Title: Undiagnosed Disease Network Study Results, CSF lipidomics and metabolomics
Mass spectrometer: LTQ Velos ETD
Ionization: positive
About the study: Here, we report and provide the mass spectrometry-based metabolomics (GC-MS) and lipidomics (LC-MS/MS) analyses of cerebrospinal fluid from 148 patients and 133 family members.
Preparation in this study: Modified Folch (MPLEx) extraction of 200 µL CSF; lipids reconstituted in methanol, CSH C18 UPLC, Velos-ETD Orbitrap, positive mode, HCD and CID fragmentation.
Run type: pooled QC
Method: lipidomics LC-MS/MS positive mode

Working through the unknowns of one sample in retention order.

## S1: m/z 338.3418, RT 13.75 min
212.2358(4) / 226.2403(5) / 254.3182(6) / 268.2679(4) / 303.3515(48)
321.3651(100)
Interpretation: Composition C22H44NO+; not identified further. A better scan would help confirm this. Much of the strong signal is not assigned to this ion.

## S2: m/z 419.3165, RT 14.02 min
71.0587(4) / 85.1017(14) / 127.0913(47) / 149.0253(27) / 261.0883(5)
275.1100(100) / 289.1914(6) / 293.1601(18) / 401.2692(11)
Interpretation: Best ion formula, uncertain: C26H43O4+. A better scan would help confirm this. Much of the strong signal is not assigned to this ion.

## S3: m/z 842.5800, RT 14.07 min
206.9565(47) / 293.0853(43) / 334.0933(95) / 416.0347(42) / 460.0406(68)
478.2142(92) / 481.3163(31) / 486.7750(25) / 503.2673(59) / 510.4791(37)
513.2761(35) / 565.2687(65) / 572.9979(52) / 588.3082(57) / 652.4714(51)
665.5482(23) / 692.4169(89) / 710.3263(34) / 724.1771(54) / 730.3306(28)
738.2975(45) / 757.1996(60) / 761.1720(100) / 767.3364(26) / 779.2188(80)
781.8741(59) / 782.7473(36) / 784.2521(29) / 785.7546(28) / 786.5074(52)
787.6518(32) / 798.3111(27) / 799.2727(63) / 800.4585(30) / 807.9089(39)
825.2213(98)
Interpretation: Best ion formula, uncertain: C50H76N5O6+. This ion alone may not settle the call.

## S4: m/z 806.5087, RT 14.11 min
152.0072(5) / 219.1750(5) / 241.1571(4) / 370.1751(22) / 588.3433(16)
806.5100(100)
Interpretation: Main product ions: 370.1751 C18H25N3NaO4+, 241.1571 C15H22NaO+, 219.1750 C15H23O+, 152.0072 C3H3N3NaO3+. Tentatively CC(C)Cc1cc(Cn2c(=O)n(Cc3cc(CC(C)C)c(O)c(C(C)(C)C)c3)c(=O)n(Cc3cc(CC(C)C)c(O)c(C(C)(C)C)c3)c2=O)cc(C(C)(C)C)c1O or a related isomer (C48H69N3O6, [M+Na]+). Class: Benzene and substituted derivatives. Estimated probability 0.51.
Structure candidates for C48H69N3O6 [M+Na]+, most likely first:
Irganox 3114, CC(C)(C)c1cc(Cn2c(=O)n(Cc3cc(C(C)(C)C)c(O)c(C(C)(C)C)c3)c(=O)n(Cc3cc(C(C)(C)C)c(O)c(C(C)(C)C)c3)c2=O)cc(C(C)(C)C)c1O: 0.30
CC(C)Cc1cc(Cn2c(=O)n(Cc3cc(CC(C)C)c(O)c(C(C)(C)C)c3)c(=O)n(Cc3cc(CC(C)C)c(O)c(C(C)(C)C)c3)c2=O)cc(C(C)(C)C)c1O: 0.03
other: 0.67

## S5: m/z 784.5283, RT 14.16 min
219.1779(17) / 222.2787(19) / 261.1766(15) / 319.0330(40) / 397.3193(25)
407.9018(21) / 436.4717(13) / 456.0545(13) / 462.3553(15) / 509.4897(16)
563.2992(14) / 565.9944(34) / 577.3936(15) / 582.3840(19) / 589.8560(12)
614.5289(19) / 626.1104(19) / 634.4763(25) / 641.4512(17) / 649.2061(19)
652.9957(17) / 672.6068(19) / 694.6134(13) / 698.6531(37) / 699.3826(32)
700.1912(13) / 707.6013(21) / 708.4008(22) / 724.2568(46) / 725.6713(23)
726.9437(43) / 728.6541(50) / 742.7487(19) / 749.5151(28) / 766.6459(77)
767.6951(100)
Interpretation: Best ion formula, uncertain: C48H70N3O6+. This ion alone may not settle the call.

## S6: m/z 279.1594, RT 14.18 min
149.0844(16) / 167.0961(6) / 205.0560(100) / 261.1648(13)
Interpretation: Composition C16H23O4+; not identified further. A better scan would help confirm this. Much of the strong signal is not assigned to this ion.

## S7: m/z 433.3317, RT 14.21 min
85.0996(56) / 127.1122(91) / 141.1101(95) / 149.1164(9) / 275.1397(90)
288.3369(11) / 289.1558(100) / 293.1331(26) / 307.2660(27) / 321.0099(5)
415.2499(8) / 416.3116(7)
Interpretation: Best ion formula, uncertain: C27H45O4+. A better scan would help confirm this. Much of the strong signal is not assigned to this ion.

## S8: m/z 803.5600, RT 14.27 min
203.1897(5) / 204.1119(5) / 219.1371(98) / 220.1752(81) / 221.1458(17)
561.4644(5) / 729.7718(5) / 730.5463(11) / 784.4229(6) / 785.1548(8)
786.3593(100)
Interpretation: Best ion formula, uncertain: C48H73N4O6+. What was isolated is the M+2 isotope of that ion.

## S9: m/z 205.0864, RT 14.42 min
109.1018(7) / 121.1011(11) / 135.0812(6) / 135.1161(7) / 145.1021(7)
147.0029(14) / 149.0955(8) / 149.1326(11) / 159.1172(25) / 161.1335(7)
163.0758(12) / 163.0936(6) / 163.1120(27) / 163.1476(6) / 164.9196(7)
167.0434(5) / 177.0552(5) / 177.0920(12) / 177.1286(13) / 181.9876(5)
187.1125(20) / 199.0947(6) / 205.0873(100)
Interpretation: Losses from the precursor: CO to 177.0920, C2H4 to 177.0552, C2H2O to 163.0758. Best ion formula, uncertain: C12H13O3+. A better scan would help confirm this.

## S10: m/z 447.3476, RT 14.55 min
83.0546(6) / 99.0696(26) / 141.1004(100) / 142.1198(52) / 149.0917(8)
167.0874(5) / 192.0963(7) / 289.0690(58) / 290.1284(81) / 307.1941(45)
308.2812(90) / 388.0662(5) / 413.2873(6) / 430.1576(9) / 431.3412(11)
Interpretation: Best ion formula, uncertain: C28H47O4+. A better scan would help confirm this. Much of the strong signal is not assigned to this ion.

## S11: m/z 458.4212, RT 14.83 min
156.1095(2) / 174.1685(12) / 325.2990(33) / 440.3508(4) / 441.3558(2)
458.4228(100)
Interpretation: Best ion formula, uncertain: C27H56NO4+. A better scan would help confirm this. Estimated probability 0.86.

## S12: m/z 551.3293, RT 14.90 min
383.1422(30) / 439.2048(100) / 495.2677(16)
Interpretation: Losses from the precursor: C4H8 to 495.2677. Main product ions: 495.2677 C30H40O4P+, 439.2048 C26H32O4P+, 383.1422 C22H24O4P+. Tentatively bis(2,4-ditert-butylphenyl) phenyl phosphate, CC(C)(C)c1ccc(OP(=O)(Oc2ccccc2)Oc2ccc(C(C)(C)C)cc2C(C)(C)C)c(C(C)(C)C)c1 (C34H47O4P, [M+H]+). Class: Organic phosphoric acids and derivatives. Estimated probability 0.55.
Structure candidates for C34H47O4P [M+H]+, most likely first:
bis(2,4-ditert-butylphenyl) phenyl phosphate, CC(C)(C)c1ccc(OP(=O)(Oc2ccccc2)Oc2ccc(C(C)(C)C)cc2C(C)(C)C)c(C(C)(C)C)c1: 0.55
other: 0.45

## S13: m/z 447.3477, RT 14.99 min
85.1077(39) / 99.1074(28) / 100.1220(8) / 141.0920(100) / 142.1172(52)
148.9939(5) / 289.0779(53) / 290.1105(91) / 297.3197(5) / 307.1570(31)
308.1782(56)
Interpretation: Composition C28H47O4+; not identified further. Much of the strong signal is not assigned to this ion.

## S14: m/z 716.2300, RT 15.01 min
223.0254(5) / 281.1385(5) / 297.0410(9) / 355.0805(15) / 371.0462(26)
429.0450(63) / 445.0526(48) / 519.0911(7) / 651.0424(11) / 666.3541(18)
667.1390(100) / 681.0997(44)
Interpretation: Reads as siloxane background ion. A better scan would help confirm this. Estimated probability 0.93.

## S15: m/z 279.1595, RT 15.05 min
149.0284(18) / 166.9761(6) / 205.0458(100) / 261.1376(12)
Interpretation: Composition C16H23O4+; not identified further. A better scan would help confirm this. Much of the strong signal is not assigned to this ion.

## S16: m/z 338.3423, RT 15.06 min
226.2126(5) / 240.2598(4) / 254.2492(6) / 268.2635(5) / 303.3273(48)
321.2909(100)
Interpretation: Composition C22H44NO+; not identified further. A better scan would help confirm this. Much of the strong signal is not assigned to this ion.
